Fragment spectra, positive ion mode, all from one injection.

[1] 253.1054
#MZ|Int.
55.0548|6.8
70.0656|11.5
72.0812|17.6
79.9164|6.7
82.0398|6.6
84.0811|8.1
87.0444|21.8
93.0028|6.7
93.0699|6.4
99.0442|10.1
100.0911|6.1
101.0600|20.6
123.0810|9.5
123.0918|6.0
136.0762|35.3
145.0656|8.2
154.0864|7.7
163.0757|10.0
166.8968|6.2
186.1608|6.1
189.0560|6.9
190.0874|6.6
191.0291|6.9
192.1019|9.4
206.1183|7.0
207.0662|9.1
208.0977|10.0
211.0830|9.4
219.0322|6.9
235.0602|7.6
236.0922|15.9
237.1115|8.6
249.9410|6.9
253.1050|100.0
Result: By mass alone: 136.0762 C8H10NO+, 123.0918 C7H11N2+, 123.0810 C8H11O+, 101.0600 C5H9O2+, 99.0442 C5H7O2+, 93.0699 C7H9+, 87.0444 C4H7O2+, 84.0811 C5H10N+, 82.0398 C3H4N3+, 72.0812 C4H10N+, 70.0656 C4H8N+, 55.0548 C4H7+. No formula scored well. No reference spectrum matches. Eluted at 89 s.

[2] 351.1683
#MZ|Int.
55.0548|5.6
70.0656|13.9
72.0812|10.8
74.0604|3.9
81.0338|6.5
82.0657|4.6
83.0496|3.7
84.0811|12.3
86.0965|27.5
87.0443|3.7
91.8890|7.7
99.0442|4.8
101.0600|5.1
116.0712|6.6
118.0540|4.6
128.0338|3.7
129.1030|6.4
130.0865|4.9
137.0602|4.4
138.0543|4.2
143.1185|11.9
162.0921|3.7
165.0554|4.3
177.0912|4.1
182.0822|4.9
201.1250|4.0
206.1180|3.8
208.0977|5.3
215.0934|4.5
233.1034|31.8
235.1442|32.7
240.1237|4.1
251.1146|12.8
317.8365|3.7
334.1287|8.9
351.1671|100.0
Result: By mass alone: 143.1185 C7H15N2O+, 137.0602 C8H9O2+, 130.0865 C6H12NO2+, 129.1030 C6H13N2O+, 116.0712 C5H10NO2+, 101.0600 C5H9O2+, 99.0442 C5H7O2+, 87.0443 C4H7O2+, 86.0965 C5H12N+, 84.0811 C5H10N+, 83.0496 C5H7O+, 82.0657 C5H8N+, 81.0338 C5H5O+, 74.0604 C3H8NO+, 72.0812 C4H10N+, 70.0656 C4H8N+, 55.0548 C4H7+. No formula scored well. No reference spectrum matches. Eluted at 128 s.

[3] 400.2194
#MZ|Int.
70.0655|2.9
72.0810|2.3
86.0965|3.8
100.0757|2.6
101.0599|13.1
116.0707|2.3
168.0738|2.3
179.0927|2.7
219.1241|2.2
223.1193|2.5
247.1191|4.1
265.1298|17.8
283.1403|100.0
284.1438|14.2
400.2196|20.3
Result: Best ion formula, uncertain: C16H34NO10+. A better scan would help confirm this. Eluted at 130 s.
